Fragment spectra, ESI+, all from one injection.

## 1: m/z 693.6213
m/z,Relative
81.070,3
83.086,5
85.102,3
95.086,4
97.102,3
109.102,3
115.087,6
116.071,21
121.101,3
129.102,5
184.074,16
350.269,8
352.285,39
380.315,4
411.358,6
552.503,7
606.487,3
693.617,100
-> Small ions: 129.102 C6H13N2O+, 121.101 C9H13+, 116.071 C5H10NO2+, 115.087 C5H11N2O+, 109.102 C8H13+, 97.102 C7H13+, 95.086 C7H11+, 85.102 C6H13+, 83.086 C6H11+, 81.070 C6H9+. Elutes at 508 s.

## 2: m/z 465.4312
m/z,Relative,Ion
81.070,47,C6H9+
83.086,15,C6H11+
95.086,93,C7H11+
97.101,14,C7H13+
107.086,14,C8H11+
109.101,76,C8H13+
121.101,16,C9H13+
123.117,70,C9H15+
135.117,20,C10H15+
137.133,100,C10H17+
149.133,40,C11H17+
151.148,16,C11H19+
163.148,49,C12H19+
177.164,32,C13H21+
179.180,22,C13H23+
191.180,42,C14H23+
219.211,12,C16H27+
411.399,60,C30H51+ loss of 3 H2O
-> C30H57O3+; most likely C30H56O3 as [M+H]+. No structure assigned. Elutes at 485 s.

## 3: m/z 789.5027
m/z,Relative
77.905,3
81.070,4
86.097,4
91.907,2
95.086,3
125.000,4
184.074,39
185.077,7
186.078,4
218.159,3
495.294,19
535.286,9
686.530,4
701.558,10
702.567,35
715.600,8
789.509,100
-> Small ions: 95.086 C7H11+, 86.097 C5H12N+, 81.070 C6H9+. Elutes at 496 s.

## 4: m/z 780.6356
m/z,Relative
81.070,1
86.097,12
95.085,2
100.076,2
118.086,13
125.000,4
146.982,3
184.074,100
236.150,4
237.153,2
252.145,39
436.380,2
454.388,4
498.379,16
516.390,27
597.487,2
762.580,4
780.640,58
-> Small ions: 118.086 C5H12NO2+, 86.097 C5H12N+. Elutes at 507 s.

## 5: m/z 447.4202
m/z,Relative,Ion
81.070,57,C6H9+
83.086,15,C6H11+
95.086,100,C7H11+
97.101,14,C7H13+
104.107,23,
107.086,15,C8H11+
109.101,76,C8H13+
121.101,20,C9H13+
123.117,69,C9H15+
135.117,21,C10H15+
137.133,97,C10H17+
149.133,43,C11H17+
163.148,47,C12H19+
177.164,34,C13H21+
179.180,16,C13H23+
191.180,37,C14H23+
264.269,37,
411.399,41,C30H51+ loss of 2 H2O
-> C30H55O2+; most likely C30H54O2 as [M+H]+. No structure assigned. Elutes at 485 s.
Candidates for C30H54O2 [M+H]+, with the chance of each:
CC(=CCCC1C(C)(O)CCC2C(C)(C)CCCC21C)CCC1C(C)(C)CCCC1(C)O: 11%
CC1(C)CCCC2(C)C1CCC(C)(O)C2CCC1C(C)(O)CCC2C(C)(C)CCCC21C: 5%
other: 84%

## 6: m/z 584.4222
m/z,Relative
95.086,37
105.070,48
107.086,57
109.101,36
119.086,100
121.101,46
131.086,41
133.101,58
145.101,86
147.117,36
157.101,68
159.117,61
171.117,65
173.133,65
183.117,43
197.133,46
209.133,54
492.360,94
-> Candidate ion formulas, none certain: C38H54N3O2+ (score 0.25, explains 100%). Small ions: 173.133 C13H17+, 171.117 C13H15+, 159.117 C12H15+, 157.101 C12H13+, 147.117 C11H15+, 145.101 C11H13+, 133.101 C10H13+, 131.086 C10H11+, 121.101 C9H13+, 119.086 C9H11+, 109.101 C8H13+, 107.086 C8H11+, 105.070 C8H9+, 95.086 C7H11+. Elutes at 485 s.

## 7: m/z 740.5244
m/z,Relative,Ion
81.070,37,C6H9+
95.086,51,C7H11+
109.101,30,C8H13+
121.101,19,C9H13+
137.133,20,C10H17+
144.102,22,C7H14NO2+
149.133,21,C11H17+
163.148,40,C12H19+
184.073,27,C5H15NO4P+
191.180,29,C14H23+
236.150,100,C10H22NO5+
237.153,58,
313.275,19,C19H37O3+
501.403,23,
502.405,34,
529.462,65,C35H61O3+
551.503,31,C35H67O4+ loss of C6H8NO4P
599.506,29,C39H67O4+ loss of C2H8NO4P
-> Best ion formula, uncertain: C41H75NO8P+. Likely class: Glycerophospholipids. Elutes at 490 s.

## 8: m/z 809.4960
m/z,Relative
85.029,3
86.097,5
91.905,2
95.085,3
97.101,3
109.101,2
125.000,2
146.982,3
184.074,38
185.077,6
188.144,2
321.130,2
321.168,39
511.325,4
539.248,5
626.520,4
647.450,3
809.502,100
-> Small ions: 109.101 C8H13+, 97.101 C7H13+, 95.085 C7H11+, 86.097 C5H12N+, 85.029 C4H5O2+. Elutes at 492 s.

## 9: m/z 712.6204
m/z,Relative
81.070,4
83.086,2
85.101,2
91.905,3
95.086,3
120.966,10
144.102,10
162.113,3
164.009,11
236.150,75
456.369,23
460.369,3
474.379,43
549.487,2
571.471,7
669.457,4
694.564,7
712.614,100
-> Small ions: 144.102 C7H14NO2+, 81.070 C6H9+. Elutes at 512 s.

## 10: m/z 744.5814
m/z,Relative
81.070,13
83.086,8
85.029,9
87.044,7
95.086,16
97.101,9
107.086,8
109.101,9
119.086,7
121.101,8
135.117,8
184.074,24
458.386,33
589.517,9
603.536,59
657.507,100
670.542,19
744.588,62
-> Candidate ion formulas, none certain: C45H78NO7+ (score 0.08, explains 100%). Small ions: 135.117 C10H15+, 121.101 C9H13+, 119.086 C9H11+, 109.101 C8H13+, 107.086 C8H11+, 97.101 C7H13+, 95.086 C7H11+, 87.044 C4H7O2+, 85.029 C4H5O2+, 83.086 C6H11+, 81.070 C6H9+. Elutes at 506 s.

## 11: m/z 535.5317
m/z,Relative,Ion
84.081,2,C5H10N+
86.096,1,
95.086,2,C7H11+
154.159,10,C10H20N+
210.197,8,C12H24N3+
294.316,37,C20H40N+
295.300,4,C20H39O+
308.331,2,C21H42N+
326.342,8,C21H44NO+
337.323,1,
339.375,3,C22H47N2+ loss of C11H20N2O
340.358,5,C22H46NO+ loss of C11H21N3
357.384,4,C22H49N2O+ loss of C11H18N2
365.354,4,C23H45N2O+ loss of C10H22N2
382.380,12,C23H48N3O+ loss of C10H19N
411.434,3,
490.474,4,C31H60N3O+ loss of C2H7N
535.532,100,precursor
-> Best ion formula, uncertain: C33H67N4O+. Elutes at 502 s.

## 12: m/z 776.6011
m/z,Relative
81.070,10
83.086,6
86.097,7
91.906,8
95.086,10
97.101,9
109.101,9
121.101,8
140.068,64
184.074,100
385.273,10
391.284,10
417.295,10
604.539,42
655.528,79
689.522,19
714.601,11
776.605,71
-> Small ions: 121.101 C9H13+, 109.101 C8H13+, 97.101 C7H13+, 95.086 C7H11+, 86.097 C5H12N+, 83.086 C6H11+, 81.070 C6H9+. Elutes at 490 s.

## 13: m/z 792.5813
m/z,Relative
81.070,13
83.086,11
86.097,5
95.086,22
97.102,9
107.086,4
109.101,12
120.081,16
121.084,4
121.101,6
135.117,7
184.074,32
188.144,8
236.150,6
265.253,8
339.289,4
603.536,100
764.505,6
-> Small ions: 135.117 C10H15+, 121.101 C9H13+, 120.081 C8H10N+, 109.101 C8H13+, 97.102 C7H13+, 95.086 C7H11+, 86.097 C5H12N+, 83.086 C6H11+, 81.070 C6H9+. Often a marker: 120.081 (phenylalanine immonium); isomers are possible. Elutes at 492 s.

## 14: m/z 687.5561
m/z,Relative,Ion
83.086,5,C6H11+
84.045,39,C4H6NO+
96.045,30,C5H6NO+
98.060,6,C5H8NO+
109.028,5,C6H5O2+
126.055,45,C6H8NO2+
144.066,100,C6H10NO3+
206.191,5,C14H24N+
254.248,8,C16H32NO+
320.259,19,C20H34NO2+
332.259,8,C21H34NO2+
338.269,32,C20H36NO3+
350.269,38,C21H36NO3+
367.296,5,C21H39N2O3+
380.279,13,
398.290,25,C22H40NO5+
531.474,4,C30H63N2O5+ loss of C8H12O3
669.541,20,C38H73N2O7+ loss of H2O
-> C38H75N2O8+; most likely C38H74N2O8 as [M+H]+. No structure assigned. Elutes at 506 s.
Candidates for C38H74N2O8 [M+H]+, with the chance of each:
CC(C)CCCCCCCCCCC(O)CC(=O)NC1C(O)OC(CO)C(O)C1NC(=O)CC(O)CCCCCCCCCCC(C)C (in silico): 6%
CCCCCCCCCCCCCC(O)CC(=O)NC1C(O)OC(CO)C(O)C1NC(=O)CC(O)CCCCCCCCCCCCC (in silico): 5%
other: 89%

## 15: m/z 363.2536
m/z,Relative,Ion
78.903,1,
90.977,29,
91.903,2,
99.117,5,C7H15+
125.848,1,
149.024,100,C8H5O3+
158.964,15,
167.034,2,
226.952,4,
297.318,2,
-> [M+H]+ of C22H34O4; a weak lead is Diheptyl phthalate, CCCCCCCOC(=O)c1ccccc1C(=O)OCCCCCCC or something close to it. Likely class: Benzene and substituted derivatives. Elutes at 490 s.
Candidates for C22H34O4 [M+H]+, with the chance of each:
Diheptyl phthalate, CCCCCCCOC(=O)c1ccccc1C(=O)OCCCCCCC: 56%
Diisoheptyl phthalate, CC(C)CCCCOC(=O)c1ccccc1C(=O)OCCCCC(C)C: 12%
bis(2-ethylpentyl) benzene-1,2-dicarboxylate, CCCC(CC)COC(=O)c1ccccc1C(=O)OCC(CC)CCC: 4%
bis(2,4-dimethylpentan-3-yl) benzene-1,2-dicarboxylate, CC(C)C(OC(=O)c1ccccc1C(=O)OC(C(C)C)C(C)C)C(C)C: 3%
other: 25%

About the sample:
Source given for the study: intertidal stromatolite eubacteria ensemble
Acquired on: Q Exactive
Preparation in this study: Stromatolite extracts and Combiflash C18 fractions analysed by LC-MS/MS on a Q Exactive.
Material: stromatolite
Setting: intertidal pool
Flag: 10
Project: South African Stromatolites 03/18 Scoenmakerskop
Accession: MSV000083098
